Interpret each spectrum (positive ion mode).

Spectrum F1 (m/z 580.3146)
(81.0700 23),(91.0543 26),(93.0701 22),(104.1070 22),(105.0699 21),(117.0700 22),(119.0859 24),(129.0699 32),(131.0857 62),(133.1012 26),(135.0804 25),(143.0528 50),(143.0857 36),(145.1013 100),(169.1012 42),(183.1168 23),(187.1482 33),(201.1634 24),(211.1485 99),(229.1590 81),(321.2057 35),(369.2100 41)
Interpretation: Candidate ion formulas, none certain: C27H50NO10S+, score 0.73. If C27H50NO10S+: main product ions: 369.2100 C20H33O4S+, 321.2057 C19H29O4+, 229.1590 C16H21O+, 211.1485 C16H19+, 201.1634 C15H21+, 187.1482 C14H19+, 183.1168 C14H15+, 169.1012 C13H13+, 145.1013 C11H13+, 143.0857 C11H11+, 143.0528 C7H11OS+, 135.0804 C9H11O+, 133.1012 C10H13+, 131.0857 C10H11+, 129.0699 C10H9+, 119.0859 C9H11+, 117.0700 C9H9+, 105.0699 C8H9+, 93.0701 C7H9+, 91.0543 C7H7+, 81.0700 C6H9+. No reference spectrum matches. Retention 9.0 min.

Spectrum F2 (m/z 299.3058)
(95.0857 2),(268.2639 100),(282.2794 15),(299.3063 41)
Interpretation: Tentatively N-[3-(methylamino)propyl]tetradecanamide, CCCCCCCCCCCCCC(=O)NCCCNC or a related isomer (C18H38N2O, [M+H]+). Confidence 0.66. Retention 9.2 min.
Candidates for C18H38N2O [M+H]+, with the chance of each: N-[3-(methylamino)propyl]tetradecanamide, CCCCCCCCCCCCCC(=O)NCCCNC 0.66; not listed 0.34
Fragment ions: 268.2639 = C17H34NO+ loss of CH5N; 282.2794 = C18H36NO+ loss of NH3; 299.3063 = C18H39N2O+ precursor

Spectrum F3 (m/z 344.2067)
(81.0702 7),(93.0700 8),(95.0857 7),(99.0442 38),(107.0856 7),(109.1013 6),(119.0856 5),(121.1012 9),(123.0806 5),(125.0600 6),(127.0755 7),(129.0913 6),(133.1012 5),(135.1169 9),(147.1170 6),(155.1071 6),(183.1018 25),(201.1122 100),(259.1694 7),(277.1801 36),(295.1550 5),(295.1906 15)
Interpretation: Candidate ion formulas, none certain: C17H30NO6+, score 0.89. If C17H30NO6+: fragments: 295.1550 C16H23O5+, 201.1122 C10H17O4+, 183.1018 C10H15O3+, 155.1071 C9H15O2+, 147.1170 C11H15+, 135.1169 C10H15+, 133.1012 C10H13+, 129.0913 C7H13O2+, 127.0755 C7H11O2+, 125.0600 C7H9O2+, 123.0806 C8H11O+, 121.1012 C9H13+, 119.0856 C9H11+, 109.1013 C8H13+, 107.0856 C8H11+, 99.0442 C5H7O2+, 95.0857 C7H11+, 93.0700 C7H9+, 81.0702 C6H9+. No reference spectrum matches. Retention 9.3 min.

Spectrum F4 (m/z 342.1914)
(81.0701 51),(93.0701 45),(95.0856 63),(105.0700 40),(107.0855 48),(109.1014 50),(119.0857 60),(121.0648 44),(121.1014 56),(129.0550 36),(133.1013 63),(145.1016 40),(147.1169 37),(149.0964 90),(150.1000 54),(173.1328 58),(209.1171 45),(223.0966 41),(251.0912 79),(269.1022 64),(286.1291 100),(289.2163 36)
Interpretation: Ion formula probably C17H28NO6+. Confidence 0.78. Retention 9.7 min.
Fragment ions: 81.0701 = C6H9+; 93.0701 = C7H9+; 95.0856 = C7H11+; 105.0700 = C8H9+; 107.0855 = C8H11+; 109.1014 = C8H13+; 119.0857 = C9H11+; 121.0648 = C8H9O+; 121.1014 = C9H13+; 129.0550 = C6H9O3+; 133.1013 = C10H13+; 145.1016 = C11H13+ loss of C6H15NO6; 147.1169 = C11H15+ loss of C6H13NO6; 149.0964 = C10H13O+ loss of C7H15NO5; 173.1328 = C13H17+ loss of C4H11NO6; 209.1171 = C12H17O3+ loss of C5H11NO3; 223.0966 = C12H15O4+ loss of C5H13NO2; 269.1022 = C13H17O6+ loss of C4H11N; 286.1291 = C13H20NO6+ loss of C4H8

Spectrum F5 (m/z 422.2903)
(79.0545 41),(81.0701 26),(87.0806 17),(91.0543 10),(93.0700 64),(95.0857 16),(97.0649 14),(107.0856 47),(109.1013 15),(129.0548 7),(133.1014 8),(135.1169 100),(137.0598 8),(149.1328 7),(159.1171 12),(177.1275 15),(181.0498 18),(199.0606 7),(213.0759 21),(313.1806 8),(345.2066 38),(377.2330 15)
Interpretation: Ion formula probably C24H40NO5+. The call may need more than this one scan. Confidence 0.62. Retention 10.5 min.
Fragment ions: 79.0545 = C6H7+; 81.0701 = C6H9+; 87.0806 = C5H11O+; 91.0543 = C7H7+; 93.0700 = C7H9+; 95.0857 = C7H11+; 97.0649 = C6H9O+; 107.0856 = C8H11+; 109.1013 = C8H13+; 129.0548 = C6H9O3+; 133.1014 = C10H13+; 135.1169 = C10H15+; 137.0598 = C8H9O2+; 149.1328 = C11H17+; 159.1171 = C12H15+; 177.1275 = C12H17O+; 181.0498 = C9H9O4+; 199.0606 = C9H11O5+; 213.0759 = C10H13O5+; 345.2066 = C21H29O4+ loss of C3H11NO; 377.2330 = C22H33O5+ loss of C2H7N

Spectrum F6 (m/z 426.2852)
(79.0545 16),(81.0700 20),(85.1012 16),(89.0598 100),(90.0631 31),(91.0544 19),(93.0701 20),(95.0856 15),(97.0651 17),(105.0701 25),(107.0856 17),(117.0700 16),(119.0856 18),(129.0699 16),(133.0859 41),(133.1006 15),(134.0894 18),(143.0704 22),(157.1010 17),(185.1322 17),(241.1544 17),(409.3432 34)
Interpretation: Ion formula probably C23H40NO6+. Confidence 0.63. Retention 10.8 min.
Fragment ions: 79.0545 = C6H7+; 81.0700 = C6H9+; 85.1012 = C6H13+; 91.0544 = C7H7+; 93.0701 = C7H9+; 95.0856 = C7H11+; 97.0651 = C6H9O+; 105.0701 = C8H9+; 107.0856 = C8H11+; 117.0700 = C9H9+; 119.0856 = C9H11+; 129.0699 = C10H9+; 133.1006 = C10H13+; 143.0704 = C7H11O3+; 157.1010 = C12H13+; 185.1322 = C14H17+

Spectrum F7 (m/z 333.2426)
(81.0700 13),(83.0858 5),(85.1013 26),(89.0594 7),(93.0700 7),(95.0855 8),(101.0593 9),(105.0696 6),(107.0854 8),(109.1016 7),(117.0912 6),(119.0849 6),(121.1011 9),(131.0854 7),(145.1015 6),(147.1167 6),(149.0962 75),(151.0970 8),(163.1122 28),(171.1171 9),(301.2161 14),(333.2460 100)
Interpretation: Losses from the precursor: CH4O to 301.2161. Candidate ion formulas, none certain: C21H33O3+, score 0.82. If C21H33O3+: peaks explained: 301.2161 C20H29O2+, 171.1171 C13H15+, 163.1122 C11H15O+, 149.0962 C10H13O+, 147.1167 C11H15+, 145.1015 C11H13+, 131.0854 C10H11+, 121.1011 C9H13+, 119.0849 C9H11+, 117.0912 C6H13O2+, 109.1016 C8H13+, 107.0854 C8H11+, 105.0696 C8H9+, 101.0593 C5H9O2+, 95.0855 C7H11+, 93.0700 C7H9+, 85.1013 C6H13+, 83.0858 C6H11+, 81.0700 C6H9+. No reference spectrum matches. Retention 11.0 min.

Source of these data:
Source given for the study: Ocean Environmental Samples
Instrument: Q Exactive
Method: Q Exactive
Dataset: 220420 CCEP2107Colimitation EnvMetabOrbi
